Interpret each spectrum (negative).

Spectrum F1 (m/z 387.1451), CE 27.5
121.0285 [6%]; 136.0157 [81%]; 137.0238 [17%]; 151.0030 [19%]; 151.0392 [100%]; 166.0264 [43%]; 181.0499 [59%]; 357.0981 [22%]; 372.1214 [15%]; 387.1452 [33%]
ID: Unknown.

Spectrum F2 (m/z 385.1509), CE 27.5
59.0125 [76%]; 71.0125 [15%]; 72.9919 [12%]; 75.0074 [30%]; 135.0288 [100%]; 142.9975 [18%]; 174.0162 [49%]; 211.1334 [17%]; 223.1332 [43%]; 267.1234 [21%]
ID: Tentative formulas, best first: C19H21N4O5- (86% of fragment height).

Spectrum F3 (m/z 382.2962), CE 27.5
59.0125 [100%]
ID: Likely formula C22H41NO4 ([M-H]-, ion C22H40NO4-).

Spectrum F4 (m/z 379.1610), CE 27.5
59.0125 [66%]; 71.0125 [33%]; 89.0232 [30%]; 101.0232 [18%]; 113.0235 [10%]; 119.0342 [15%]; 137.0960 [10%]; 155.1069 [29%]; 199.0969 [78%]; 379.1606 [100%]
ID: Tentative composition C16H27O10-. This spectrum alone may not be enough to confirm it.

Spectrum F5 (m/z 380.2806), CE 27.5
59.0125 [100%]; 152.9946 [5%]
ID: Tentative composition C22H38NO4-.

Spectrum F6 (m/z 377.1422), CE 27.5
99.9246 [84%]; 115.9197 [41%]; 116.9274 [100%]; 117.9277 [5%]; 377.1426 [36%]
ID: Probably not a sample metabolite as such: iron adduct ion, FeC16H32NO3Cl-.

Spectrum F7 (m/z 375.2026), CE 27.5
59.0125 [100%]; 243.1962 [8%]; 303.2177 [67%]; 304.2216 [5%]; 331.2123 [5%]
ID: Likely formula C18H32O8 ([M-H]-, ion C18H31O8-).

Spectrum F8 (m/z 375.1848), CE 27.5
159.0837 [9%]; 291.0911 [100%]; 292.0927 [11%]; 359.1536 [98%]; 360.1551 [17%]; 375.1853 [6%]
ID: Tentative formulas, best first: C18H31O6S- (58% of fragment height).

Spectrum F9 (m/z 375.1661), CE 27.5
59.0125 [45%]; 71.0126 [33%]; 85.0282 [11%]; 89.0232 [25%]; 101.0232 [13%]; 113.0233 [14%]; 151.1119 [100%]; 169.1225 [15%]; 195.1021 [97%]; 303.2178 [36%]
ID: Precursor loses C6H12O6 to 195.1021.

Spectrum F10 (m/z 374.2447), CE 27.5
59.0126 [1%]; 101.0595 [1%]; 189.1027 [1%] <C11H13N2O->; 217.0030 [1%]; 232.1086 [12%] <C12H14N3O2->; 289.1787 [2%] <C16H23N3O2-•>; 290.1875 [3%] <C16H24N3O2- loss of C5H8O>; 316.1682 [1%]; 358.2147 [1%] <C20H28N3O3- loss of CH4>; 374.2447 [100%] <C21H32N3O3- (precursor)>
ID: Likely formula C21H33N3O3 ([M-H]-, ion C21H32N3O3-). Class: Benzene and substituted derivatives.
Possible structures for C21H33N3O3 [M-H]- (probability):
- CC(C)(C)C(=O)Nc1cc(NC(=O)C(C)(C)C)cc(NC(=O)C(C)(C)C)c1 47%
- CC(C)(C)C(=O)Nc1ccc(NC(=O)C(C)(C)C)c(NC(=O)C(C)(C)C)c1 4%
- N-[3,5-bis(2-methylbutanoylamino)phenyl]-2-methylbutanamide, CCC(C)C(=O)Nc1cc(NC(=O)C(C)CC)cc(NC(=O)C(C)CC)c1 4%
- none of these 45%

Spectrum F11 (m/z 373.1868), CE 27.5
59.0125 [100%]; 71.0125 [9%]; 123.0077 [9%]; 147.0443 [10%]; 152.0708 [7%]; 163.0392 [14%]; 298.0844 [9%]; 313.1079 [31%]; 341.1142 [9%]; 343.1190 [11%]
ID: Likely formula C18H30O8 ([M-H]-, ion C18H29O8-).

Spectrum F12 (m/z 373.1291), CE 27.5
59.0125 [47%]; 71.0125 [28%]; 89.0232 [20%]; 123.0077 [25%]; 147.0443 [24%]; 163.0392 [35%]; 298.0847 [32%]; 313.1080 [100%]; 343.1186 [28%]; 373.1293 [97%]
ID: Precursor loses CH2O to 343.1186, C2H4O2 to 313.1080.

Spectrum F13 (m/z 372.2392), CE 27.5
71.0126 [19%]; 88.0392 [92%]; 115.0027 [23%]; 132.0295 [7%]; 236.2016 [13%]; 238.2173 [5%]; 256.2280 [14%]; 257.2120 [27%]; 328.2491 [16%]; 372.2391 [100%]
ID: Tentative composition C19H34NO6-.

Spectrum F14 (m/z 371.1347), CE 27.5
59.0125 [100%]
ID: Tentative composition C17H23O9-.

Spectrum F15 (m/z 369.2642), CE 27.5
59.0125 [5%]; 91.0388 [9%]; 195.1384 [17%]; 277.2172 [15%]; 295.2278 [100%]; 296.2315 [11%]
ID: Tentative formulas, best first: C21H37O5- (35% of fragment height).

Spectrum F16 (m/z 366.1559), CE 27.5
59.0125 [6%]; 177.0423 [15%] <C9H7NO3-•>; 208.1336 [4%] <C12H18NO2->; 209.0324 [5%]; 288.1244 [18%] <C16H18NO4- loss of C2H6O3>; 306.1347 [100%] <C16H20NO5- loss of C2H4O2>; 307.1386 [7%]; 366.1557 [88%] <C18H24NO7- (precursor)>
ID: Tentative composition C18H24NO7-.

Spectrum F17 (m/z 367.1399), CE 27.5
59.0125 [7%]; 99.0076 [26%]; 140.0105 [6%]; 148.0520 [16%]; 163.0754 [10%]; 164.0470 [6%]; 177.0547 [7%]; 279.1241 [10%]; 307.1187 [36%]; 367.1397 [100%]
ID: Composition C18H23O8-; not identified further.

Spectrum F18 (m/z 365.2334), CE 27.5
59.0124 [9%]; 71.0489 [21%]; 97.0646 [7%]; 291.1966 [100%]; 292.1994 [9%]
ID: Tentative formulas, best first: C21H33O5- (34% of fragment height).

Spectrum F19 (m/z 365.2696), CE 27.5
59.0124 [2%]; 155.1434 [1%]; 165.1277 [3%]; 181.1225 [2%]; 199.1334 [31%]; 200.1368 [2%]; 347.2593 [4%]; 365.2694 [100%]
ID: Tentative formulas, best first: C22H37O4- (49% of fragment height). If C22H37O4-: fragment formulas: 347.2593 C22H35O3-, 199.1334 C11H19O3-, 165.1277 C11H17O-, 155.1434 C10H19O-. Precursor loses H2O to 347.2593.

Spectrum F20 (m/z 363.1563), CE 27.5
59.0125 [100%]; 122.0602 [14%] <C7H8NO->; 134.0603 [13%] <C8H8NO->; 136.0758 [9%]; 149.0473 [15%] <C8H7NO2-•>; 162.0552 [10%] <C9H8NO2->; 164.0708 [9%]; 257.1298 [9%] <C15H17N2O2->; 285.1246 [100%] <C16H17N2O3- loss of C2H6O3>; 345.1454 [64%] <C18H21N2O5- loss of H2O>
ID: Tentative composition C18H23N2O6-.

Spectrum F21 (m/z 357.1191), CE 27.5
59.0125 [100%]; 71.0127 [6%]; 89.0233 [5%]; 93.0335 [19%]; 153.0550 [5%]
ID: Likely formula C16H22O9 ([M-H]-, ion C16H21O9-).

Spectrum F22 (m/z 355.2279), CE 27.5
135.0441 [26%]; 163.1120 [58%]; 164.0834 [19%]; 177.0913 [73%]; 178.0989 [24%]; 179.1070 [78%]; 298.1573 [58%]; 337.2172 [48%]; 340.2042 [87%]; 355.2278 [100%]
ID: Precursor loses H2O to 337.2172.

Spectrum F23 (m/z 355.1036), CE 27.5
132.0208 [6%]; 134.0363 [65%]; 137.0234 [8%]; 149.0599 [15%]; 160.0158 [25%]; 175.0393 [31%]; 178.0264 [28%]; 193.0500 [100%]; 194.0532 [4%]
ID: Precursor loses C6H10O5 to 193.0500, C6H12O6 to 175.0393.

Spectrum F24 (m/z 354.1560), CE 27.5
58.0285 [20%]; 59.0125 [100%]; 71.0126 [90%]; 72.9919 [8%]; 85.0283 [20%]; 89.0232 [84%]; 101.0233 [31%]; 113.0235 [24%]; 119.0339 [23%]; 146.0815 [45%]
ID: Likely formula C17H25NO7 ([M-H]-, ion C17H24NO7-).

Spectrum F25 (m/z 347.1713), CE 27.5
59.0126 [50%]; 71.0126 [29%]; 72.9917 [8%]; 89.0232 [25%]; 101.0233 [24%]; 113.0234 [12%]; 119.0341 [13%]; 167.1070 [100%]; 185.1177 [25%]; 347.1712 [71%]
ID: Precursor loses C6H10O5 to 185.1177, C6H12O6 to 167.1070.

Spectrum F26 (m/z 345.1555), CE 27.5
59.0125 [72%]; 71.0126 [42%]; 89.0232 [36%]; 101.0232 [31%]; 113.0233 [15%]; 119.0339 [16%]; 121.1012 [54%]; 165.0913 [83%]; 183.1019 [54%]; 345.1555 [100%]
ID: Tentative composition C16H25O8-. This spectrum alone may not be enough to confirm it.

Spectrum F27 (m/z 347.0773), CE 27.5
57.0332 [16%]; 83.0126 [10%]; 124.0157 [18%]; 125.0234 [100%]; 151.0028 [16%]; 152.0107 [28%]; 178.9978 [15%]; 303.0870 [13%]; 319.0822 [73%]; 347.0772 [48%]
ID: Precursor loses CO to 319.0822, CO2 to 303.0870.

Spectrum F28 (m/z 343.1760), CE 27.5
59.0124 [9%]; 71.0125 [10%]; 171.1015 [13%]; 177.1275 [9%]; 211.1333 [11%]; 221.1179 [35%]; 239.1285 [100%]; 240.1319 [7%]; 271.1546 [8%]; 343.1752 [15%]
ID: Tentative formulas, best first: C17H27O7- (37% of fragment height). If right, neutral C17H28O7, [M-H]-. If C17H27O7-: peaks explained: 271.1546 C14H23O5-, 239.1285 C13H19O4-, 221.1179 C13H17O3-, 211.1333 C12H19O3-. Precursor loses C5H8O4 to 211.1333.

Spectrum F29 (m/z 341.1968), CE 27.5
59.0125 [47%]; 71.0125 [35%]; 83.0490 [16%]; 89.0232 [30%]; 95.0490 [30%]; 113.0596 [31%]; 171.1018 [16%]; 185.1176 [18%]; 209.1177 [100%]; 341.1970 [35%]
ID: Not annotated.

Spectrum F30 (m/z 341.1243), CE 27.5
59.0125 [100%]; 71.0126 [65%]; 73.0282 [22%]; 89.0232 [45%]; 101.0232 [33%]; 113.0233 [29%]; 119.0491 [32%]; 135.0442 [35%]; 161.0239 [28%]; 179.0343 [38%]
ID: Tentative composition C16H21O8-. This spectrum alone may not be enough to confirm it.

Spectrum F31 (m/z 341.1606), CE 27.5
59.0125 [100%]; 71.0126 [60%]; 89.0232 [68%]; 101.0234 [35%]; 113.0234 [25%]; 211.1332 [43%] <C12H19O3->; 247.1340 [25%] <C15H19O3- loss of C2H6O4>; 251.1286 [88%] <C14H19O4- loss of C3H6O3>; 263.1286 [28%] <C15H19O4- loss of C2H6O3>; 305.1389 [36%] <C17H21O5- loss of 2 H2O>
ID: Composition C17H25O7-; not identified further.

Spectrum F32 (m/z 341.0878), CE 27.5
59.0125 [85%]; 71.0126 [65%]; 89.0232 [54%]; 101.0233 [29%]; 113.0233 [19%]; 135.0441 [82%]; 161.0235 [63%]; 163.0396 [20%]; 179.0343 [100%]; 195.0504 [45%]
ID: Precursor loses C6H10O5 to 179.0343, C6H12O6 to 161.0235.

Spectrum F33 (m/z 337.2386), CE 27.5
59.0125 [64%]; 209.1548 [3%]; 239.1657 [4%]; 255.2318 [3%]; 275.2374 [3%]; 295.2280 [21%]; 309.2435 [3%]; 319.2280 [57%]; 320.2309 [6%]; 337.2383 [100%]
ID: Precursor loses H2O to 319.2280, C2H2O to 295.2280.

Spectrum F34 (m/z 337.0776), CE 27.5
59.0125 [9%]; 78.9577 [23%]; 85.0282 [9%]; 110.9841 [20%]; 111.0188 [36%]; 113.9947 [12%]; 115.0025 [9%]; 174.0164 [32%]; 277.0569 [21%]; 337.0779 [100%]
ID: Composition C12H17O11-; not identified further.

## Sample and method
Species named by the depositors: Sesbania cannabina
MS platform: Q Exactive
Title: Reference metabolome of Sesbania cannabina, several tissues, redundant spectra removed
